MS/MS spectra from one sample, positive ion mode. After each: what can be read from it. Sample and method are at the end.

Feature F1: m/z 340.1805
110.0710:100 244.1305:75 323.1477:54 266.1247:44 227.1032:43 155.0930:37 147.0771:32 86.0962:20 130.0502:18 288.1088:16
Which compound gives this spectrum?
By mass alone: 86.0962 C5H12N+. Retention 50 s.

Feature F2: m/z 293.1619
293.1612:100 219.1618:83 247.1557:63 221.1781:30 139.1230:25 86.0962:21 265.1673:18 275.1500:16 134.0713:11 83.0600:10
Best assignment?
Losses from the precursor: H2O to 275.1500, CO to 265.1673, CH2O2 to 247.1557, C2H2O3 to 219.1618. Fragment formulas: 247.1557 C13H19N4O+, 221.1781 C12H21N4+, 139.1230 C8H15N2+, 86.0962 C5H12N+. The ion is C14H21N4O3+. Likely class: Carboxylic acids and derivatives. Retention 56 s.
Chance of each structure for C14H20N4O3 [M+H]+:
  CC(C)CC1NC=CN(C(Cc2cnc[nH]2)C(=O)O)C1=O (in silico) 0.10
  other 0.90

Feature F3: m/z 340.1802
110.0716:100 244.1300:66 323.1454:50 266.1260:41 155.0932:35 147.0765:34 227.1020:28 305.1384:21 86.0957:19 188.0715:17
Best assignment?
By mass alone: 86.0957 C5H12N+. Retention 52 s.

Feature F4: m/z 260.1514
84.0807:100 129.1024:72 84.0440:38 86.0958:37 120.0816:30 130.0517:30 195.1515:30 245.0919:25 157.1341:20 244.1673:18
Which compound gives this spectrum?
Ion formula probably C13H18N5O+. The call may need more than this one scan. Retention 57 s.
Chance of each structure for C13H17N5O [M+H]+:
  1,N6-Hydroxy-epoxyoctenal-adenine, CCCCCC(O)c1cnc2c3[nH]cnc3ncn12 0.44
  other 0.56

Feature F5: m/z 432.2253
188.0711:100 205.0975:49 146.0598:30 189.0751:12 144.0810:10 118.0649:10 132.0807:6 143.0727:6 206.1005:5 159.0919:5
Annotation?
Assigned ions: 205.0975 C11H13N2O2+, 188.0711 C11H10NO2+, 146.0598 C9H8NO+. Tentatively CC(C)CC(NC(=O)C(N)CC(N)=O)C(=O)NC(Cc1c[nH]c2ccccc12)C(=O)O or a related isomer (C21H29N5O5, [M+H]+). Likely class: Polypeptides. Retention 54 s.
Chance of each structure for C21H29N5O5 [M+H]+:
  CC(C)CC(NC(=O)C(N)CC(N)=O)C(=O)NC(Cc1c[nH]c2ccccc12)C(=O)O 0.23
  CCC(C)C(NC(=O)C(N)CC(N)=O)C(=O)NC(Cc1c[nH]c2ccccc12)C(=O)O 0.07
  other 0.70

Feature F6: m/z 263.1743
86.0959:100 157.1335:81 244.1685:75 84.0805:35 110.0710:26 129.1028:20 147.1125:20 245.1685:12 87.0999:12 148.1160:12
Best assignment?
Ion formula probably C15H23N2O2+. This scan alone may not settle the call. Retention 45 s.

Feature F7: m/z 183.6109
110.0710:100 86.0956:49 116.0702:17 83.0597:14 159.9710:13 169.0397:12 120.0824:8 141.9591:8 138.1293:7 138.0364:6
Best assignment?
No annotation. Retention 33 s.

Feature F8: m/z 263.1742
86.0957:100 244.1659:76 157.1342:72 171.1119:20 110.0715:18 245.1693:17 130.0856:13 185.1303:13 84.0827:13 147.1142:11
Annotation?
By mass alone: 86.0957 C5H12N+. Retention 44 s.

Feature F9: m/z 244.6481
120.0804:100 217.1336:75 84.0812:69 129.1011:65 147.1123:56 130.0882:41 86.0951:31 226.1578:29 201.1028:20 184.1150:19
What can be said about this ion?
No confident match or formula. Retention 56 s.

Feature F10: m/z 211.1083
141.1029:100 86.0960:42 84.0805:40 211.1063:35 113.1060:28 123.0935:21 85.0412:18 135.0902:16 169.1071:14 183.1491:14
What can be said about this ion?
Peaks explained: 141.1029 C7H13N2O+, 135.0902 C8H11N2+, 113.1060 C6H13N2+, 86.0960 C5H12N+, 85.0412 C3H5N2O+, 84.0805 C5H10N+. Ion formula probably C10H15N2O3+. Retention 44 s.

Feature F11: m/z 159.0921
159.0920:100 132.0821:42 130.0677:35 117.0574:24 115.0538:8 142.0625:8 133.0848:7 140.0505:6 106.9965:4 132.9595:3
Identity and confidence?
Losses from the precursor: HCN to 132.0821. Likely formula C10H10N2 ([M+H]+, ion C10H11N2+). This scan alone may not settle the call. Retention 54 s.
Chance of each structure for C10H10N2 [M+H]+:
  1,2,3,4-tetrahydropyrrolo[2,3-b]indole, c1ccc2c3c([nH]c2c1)NCC3 0.26
  4-(1H-pyridin-4-ylidene)-1H-pyridine, C1=CC(=C2C=CNC=C2)C=CN1 0.06
  3-(aziridin-2-yl)-1H-indole, c1ccc2c(C3CN3)c[nH]c2c1 0.04
  1,2,3,4-tetrahydropyrrolo[3,4-b]indole, c1ccc2c3c([nH]c2c1)CNC3 0.04
  2-(1H-indol-3-yl)ethanimine, N=CCc1c[nH]c2ccccc12 0.03
  other 0.57

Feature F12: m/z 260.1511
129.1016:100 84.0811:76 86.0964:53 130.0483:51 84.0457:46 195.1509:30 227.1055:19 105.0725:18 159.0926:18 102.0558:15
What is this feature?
Ion formula probably C12H22NO5+. The call may need more than this one scan. Retention 56 s.

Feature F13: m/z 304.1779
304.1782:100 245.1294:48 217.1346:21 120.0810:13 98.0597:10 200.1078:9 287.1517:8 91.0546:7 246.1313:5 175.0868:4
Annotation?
Losses from the precursor: NH3 to 287.1517. Peaks explained: 245.1294 C14H17N2O2+, 217.1346 C13H17N2O+, 120.0810 C8H10N+, 98.0597 C5H8NO+. Likely N=C(N)NCCCC1NC(=O)C(Cc2ccccc2)NC1=O or a close isomer (C15H21N5O2, [M+H]+). Likely class: Carboxylic acids and derivatives. Retention 49 s.
Chance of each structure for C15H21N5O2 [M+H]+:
  N=C(N)NCCCC1NC(=O)C(Cc2ccccc2)NC1=O 0.78
  other 0.22

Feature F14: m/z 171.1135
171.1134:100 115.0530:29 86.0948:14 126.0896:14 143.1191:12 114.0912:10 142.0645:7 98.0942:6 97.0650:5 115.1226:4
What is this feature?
Losses from the precursor: CO to 143.1191. Main product ions: 143.1191 C7H15N2O+, 115.1226 C6H15N2+, 114.0912 C6H12NO+, 97.0650 C6H9O+, 86.0948 C5H12N+. Likely formula C8H14N2O2 ([M+H]+, ion C8H15N2O2+). Retention 56 s.

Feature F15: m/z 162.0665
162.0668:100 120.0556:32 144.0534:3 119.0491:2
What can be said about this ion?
Losses from the precursor: C2H2O to 120.0556. Likely formula C8H7N3O ([M+H]+, ion C8H8N3O+). This scan alone may not settle the call. Retention 45 s.
Chance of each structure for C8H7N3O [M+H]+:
  4-Acetylimidazo[4,5-c]pyridine, CC(=O)c1nccc2nc[nH]c12 0.17
  1-(7H-pyrrolo[2,3-d]pyrimidin-4-yl)ethanone, CC(=O)c1ncnc2[nH]ccc12 0.03
  other 0.80

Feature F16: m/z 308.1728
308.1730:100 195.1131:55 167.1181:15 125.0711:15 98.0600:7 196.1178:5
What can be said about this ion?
Fragment formulas: 195.1131 C10H15N2O2+, 167.1181 C9H15N2O+. Likely formula C14H21N5O3 ([M+H]+, ion C14H22N5O3+). Retention 35 s.

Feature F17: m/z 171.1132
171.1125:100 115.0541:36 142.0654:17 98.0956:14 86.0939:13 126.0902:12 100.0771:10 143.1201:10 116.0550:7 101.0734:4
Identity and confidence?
The ion is C8H15N2O2+. This scan alone may not settle the call. Retention 55 s.

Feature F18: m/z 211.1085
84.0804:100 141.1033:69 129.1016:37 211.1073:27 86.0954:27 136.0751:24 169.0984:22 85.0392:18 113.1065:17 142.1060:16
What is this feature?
Losses from the precursor: C2H2O to 169.0984, C2H5NO2 to 136.0751. Main product ions: 141.1033 C7H13N2O+, 84.0804 C5H10N+. Ion formula probably C10H15N2O3+. Retention 45 s.

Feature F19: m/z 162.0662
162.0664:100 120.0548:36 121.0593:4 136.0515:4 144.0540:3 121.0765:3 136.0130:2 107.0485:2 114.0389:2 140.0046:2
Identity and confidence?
Losses from the precursor: C2H2O to 120.0548. Likely formula C8H7N3O ([M+H]+, ion C8H8N3O+). This scan alone may not settle the call. Retention 46 s.
Chance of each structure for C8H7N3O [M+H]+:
  4-Acetylimidazo[4,5-c]pyridine, CC(=O)c1nccc2nc[nH]c12 0.17
  1-(7H-pyrrolo[2,3-d]pyrimidin-4-yl)ethanone, CC(=O)c1ncnc2[nH]ccc12 0.03
  other 0.80

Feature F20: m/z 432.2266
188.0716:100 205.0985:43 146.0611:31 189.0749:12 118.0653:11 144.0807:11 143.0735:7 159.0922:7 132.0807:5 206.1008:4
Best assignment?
Fragments: 205.0985 C11H13N2O2+, 188.0716 C11H10NO2+. Tentatively CC(C)CC(NC(=O)C(N)CC(N)=O)C(=O)NC(Cc1c[nH]c2ccccc12)C(=O)O or a related isomer (C21H29N5O5, [M+H]+). Likely class: Polypeptides. Retention 53 s.
Chance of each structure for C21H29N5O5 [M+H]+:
  CC(C)CC(NC(=O)C(N)CC(N)=O)C(=O)NC(Cc1c[nH]c2ccccc12)C(=O)O 0.23
  CCC(C)C(NC(=O)C(N)CC(N)=O)C(=O)NC(Cc1c[nH]c2ccccc12)C(=O)O 0.07
  other 0.70

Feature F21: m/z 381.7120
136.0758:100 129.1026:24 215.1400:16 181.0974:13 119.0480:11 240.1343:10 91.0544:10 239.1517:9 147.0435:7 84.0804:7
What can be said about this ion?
By mass alone: 91.0544 C7H7+, 84.0804 C5H10N+. Retention 39 s.

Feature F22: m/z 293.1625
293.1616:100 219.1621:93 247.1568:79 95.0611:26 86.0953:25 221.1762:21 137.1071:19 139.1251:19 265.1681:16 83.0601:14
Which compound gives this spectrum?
Losses from the precursor: CO to 265.1681, CH2O2 to 247.1568, C2H2O3 to 219.1621. Fragment formulas: 247.1568 C13H19N4O+, 95.0611 C5H7N2+, 86.0953 C5H12N+. The ion is C14H21N4O3+. Likely class: Carboxylic acids and derivatives. Retention 53 s.
Chance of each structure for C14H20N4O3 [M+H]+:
  CC(C)CC1NC=CN(C(Cc2cnc[nH]2)C(=O)O)C1=O (in silico) 0.10
  other 0.90

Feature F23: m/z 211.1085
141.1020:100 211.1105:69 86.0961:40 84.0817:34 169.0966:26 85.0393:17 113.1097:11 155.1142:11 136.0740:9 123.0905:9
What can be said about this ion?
Losses from the precursor: C2H2O to 169.0966. By mass alone: 86.0961 C5H12N+, 85.0393 C3H5N2O+, 84.0817 C5H10N+. Formula candidates: C10H15N2O3+, score 0.31. Retention 44 s.

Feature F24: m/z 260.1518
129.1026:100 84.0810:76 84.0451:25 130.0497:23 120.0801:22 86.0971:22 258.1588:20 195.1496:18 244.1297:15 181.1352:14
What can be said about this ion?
By mass alone: 86.0971 C5H12N+, 84.0810 C5H10N+, 84.0451 C4H6NO+. Retention 52 s.

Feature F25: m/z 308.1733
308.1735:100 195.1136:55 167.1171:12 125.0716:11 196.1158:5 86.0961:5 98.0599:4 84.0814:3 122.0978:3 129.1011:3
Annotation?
Fragments: 195.1136 C10H15N2O2+, 167.1171 C9H15N2O+. Likely formula C14H21N5O3 ([M+H]+, ion C14H22N5O3+). Retention 36 s.

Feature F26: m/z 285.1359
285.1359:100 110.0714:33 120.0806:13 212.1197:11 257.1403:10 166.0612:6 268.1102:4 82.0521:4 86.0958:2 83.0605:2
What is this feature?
Losses from the precursor: NH3 to 268.1102, CO to 257.1403. Tentatively CYCLO(-HIS-PHE), O=C1NC(Cc2cnc[nH]2)C(=O)NC1Cc1ccccc1 or a related isomer (C15H16N4O2, [M+H]+). Likely class: Carboxylic acids and derivatives. Retention 49 s.
Chance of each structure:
  CYCLO(-HIS-PHE), O=C1NC(Cc2cnc[nH]2)C(=O)NC1Cc1ccccc1 as [M+H]+ 0.70
  Phe-his, NC(Cc1ccccc1)C(=O)NC(Cc1cnc[nH]1)C(=O)O as [M+H-H2O]+ 0.09
  other 0.21

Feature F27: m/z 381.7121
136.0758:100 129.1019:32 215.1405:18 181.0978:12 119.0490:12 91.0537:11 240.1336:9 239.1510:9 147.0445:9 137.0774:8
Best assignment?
No confident match or formula. Retention 40 s.

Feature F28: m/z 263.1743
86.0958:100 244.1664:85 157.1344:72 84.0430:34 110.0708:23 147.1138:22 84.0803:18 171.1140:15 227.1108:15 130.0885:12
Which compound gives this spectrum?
By mass alone: 86.0958 C5H12N+, 84.0803 C5H10N+. Retention 42 s.

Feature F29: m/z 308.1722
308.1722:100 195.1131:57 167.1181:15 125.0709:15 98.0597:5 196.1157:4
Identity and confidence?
Assigned ions: 195.1131 C10H15N2O2+, 167.1181 C9H15N2O+, 125.0709 C6H9N2O+, 98.0597 C5H8NO+. Likely formula C14H21N5O3 ([M+H]+, ion C14H22N5O3+). Retention 34 s.

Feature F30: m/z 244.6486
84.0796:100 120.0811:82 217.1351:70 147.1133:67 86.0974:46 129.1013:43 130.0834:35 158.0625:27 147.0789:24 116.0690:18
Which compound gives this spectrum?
Unassigned. Retention 57 s.

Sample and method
Mass spectrometer: maXis 4G
Study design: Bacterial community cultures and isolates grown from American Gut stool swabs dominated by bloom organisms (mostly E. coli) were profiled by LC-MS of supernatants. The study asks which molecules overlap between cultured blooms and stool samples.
Run type: blank
Study: AMG Bloom Attack
Tags: bacteria, cultures, bloom
Accession: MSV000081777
